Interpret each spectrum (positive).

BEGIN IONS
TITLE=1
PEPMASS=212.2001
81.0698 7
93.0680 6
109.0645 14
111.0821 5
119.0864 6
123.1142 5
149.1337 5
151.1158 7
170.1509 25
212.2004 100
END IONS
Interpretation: Composition C13H26NO+; not identified further. This scan alone may not settle the call. Retention time: 4.4 min.

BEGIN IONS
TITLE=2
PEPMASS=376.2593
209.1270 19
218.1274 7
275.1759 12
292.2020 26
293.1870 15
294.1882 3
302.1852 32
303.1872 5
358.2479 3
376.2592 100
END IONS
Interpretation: Likely CC(C)(C)C(=O)Nc1cc(NC(=O)C(C)(C)C)cc(NC(=O)C(C)(C)C)c1 (C21H33N3O3, [M+H]+). Class: Benzene and substituted derivatives. Retention time: 4.4 min.
Fragment ions: m/z 376.2592 C21H34N3O3+ (precursor); m/z 358.2479 C21H32N3O2+ (H2O lost); m/z 302.1852 C17H24N3O2+ (C4H10O lost); m/z 218.1274 C12H16N3O+; m/z 209.1270 C11H17N2O2+
Chance of each structure for C21H33N3O3 [M+H]+: CC(C)(C)C(=O)Nc1cc(NC(=O)C(C)(C)C)cc(NC(=O)C(C)(C)C)c1 (70%); none of these (30%)

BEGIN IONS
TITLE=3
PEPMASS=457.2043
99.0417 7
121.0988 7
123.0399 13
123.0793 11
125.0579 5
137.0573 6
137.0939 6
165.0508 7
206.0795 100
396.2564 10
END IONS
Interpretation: Best ion formula, uncertain: C20H34NaO10+. The call may need more than this one scan. Retention time: 4.6 min.

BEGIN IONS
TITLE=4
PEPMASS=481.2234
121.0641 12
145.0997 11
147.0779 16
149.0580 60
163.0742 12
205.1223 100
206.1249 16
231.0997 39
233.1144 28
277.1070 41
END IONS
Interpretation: Composition C28H33O7+; not identified further. This scan alone may not settle the call. Retention time: 4.7 min.
Fragment ions: m/z 277.1070 C15H17O5+; m/z 233.1144 C14H17O3+; m/z 231.0997 C14H15O3+; m/z 205.1223 C13H17O2+; m/z 163.0742 C10H11O2+; m/z 149.0580 C9H9O2+; m/z 145.0997 C11H13+; m/z 121.0641 C8H9O+

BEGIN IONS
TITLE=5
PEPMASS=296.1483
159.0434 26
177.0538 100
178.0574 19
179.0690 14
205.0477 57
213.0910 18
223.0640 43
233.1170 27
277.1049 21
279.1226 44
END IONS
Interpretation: Best ion formula, uncertain: C15H22NO5+. Retention time: 3.5 min.
Fragment ions: m/z 279.1226 C15H19O5+ (NH3 lost); m/z 233.1170 C14H17O3+ (CH5NO2 lost); m/z 213.0910 C14H13O2+ (CH9NO3 lost); m/z 179.0690 C10H11O3+; m/z 177.0538 C10H9O3+; m/z 159.0434 C10H7O2+

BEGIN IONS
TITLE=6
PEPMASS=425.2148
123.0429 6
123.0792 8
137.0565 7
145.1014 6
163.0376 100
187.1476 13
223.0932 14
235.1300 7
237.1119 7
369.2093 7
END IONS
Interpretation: Best ion formula, uncertain: C20H34NaO8+. The call may need more than this one scan. Retention time: 4.3 min.
Fragment ions: m/z 187.1476 C14H19+; m/z 163.0376 C9H7O3+; m/z 137.0565 C6H10NaO2+; m/z 123.0792 C8H11O+

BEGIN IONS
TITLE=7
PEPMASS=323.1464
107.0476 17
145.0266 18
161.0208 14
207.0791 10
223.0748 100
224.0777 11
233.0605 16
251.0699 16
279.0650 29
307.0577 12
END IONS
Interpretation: Best ion formula, uncertain: C17H23O6+. This scan alone may not settle the call. Retention time: 3.4 min.
Fragment ions: m/z 223.0748 C15H11O2+; m/z 207.0791 C15H11O+; m/z 161.0208 C9H5O3+; m/z 145.0266 C9H5O2+; m/z 107.0476 C7H7O+

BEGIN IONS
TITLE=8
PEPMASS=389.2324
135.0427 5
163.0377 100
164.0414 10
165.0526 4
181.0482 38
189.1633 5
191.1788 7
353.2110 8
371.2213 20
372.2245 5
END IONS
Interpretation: Tentatively Mer-NF5003E, CC1CCC2C(C)(C)C(O)CCC2(C)C12Cc1c(O)cc(CO)c(C=O)c1O2 or a related isomer (C23H32O5, [M+H]+). Retention time: 4.4 min.
Fragment ions: m/z 371.2213 C23H31O4+ (H2O lost); m/z 353.2110 C23H29O3+ (2 H2O lost); m/z 191.1788 C14H23+; m/z 189.1633 C14H21+; m/z 181.0482 C9H9O4+; m/z 165.0526 C9H9O3+; m/z 163.0377 C9H7O3+; m/z 135.0427 C8H7O2+
Chance of each structure for C23H32O5 [M+H]+: Mer-NF5003E, CC1CCC2C(C)(C)C(O)CCC2(C)C12Cc1c(O)cc(CO)c(C=O)c1O2 (36%); Myrothecisin D, CC1CCC2C(=CCC(O)C2(C)C)C1(C)Cc1c(O)cc(CO)c(C=O)c1O (19%); CC1CCC2C(C)(C)C(O)CCC2(C)C12Cc1c(cc(CO)c(C=O)c1O)O2 (13%); none of these (32%)

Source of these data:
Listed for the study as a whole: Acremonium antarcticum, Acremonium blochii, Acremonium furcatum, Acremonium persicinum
Acquired on: impact HD
Preparation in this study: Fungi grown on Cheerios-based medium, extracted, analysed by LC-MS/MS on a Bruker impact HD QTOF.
Sample metadata: method: LC-MS/MS, Bruker impact HD; medium: Cheerios-based medium
Title: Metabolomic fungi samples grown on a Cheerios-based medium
Tags: Metabolomic, fungi, Microbes, Cheerios
MassIVE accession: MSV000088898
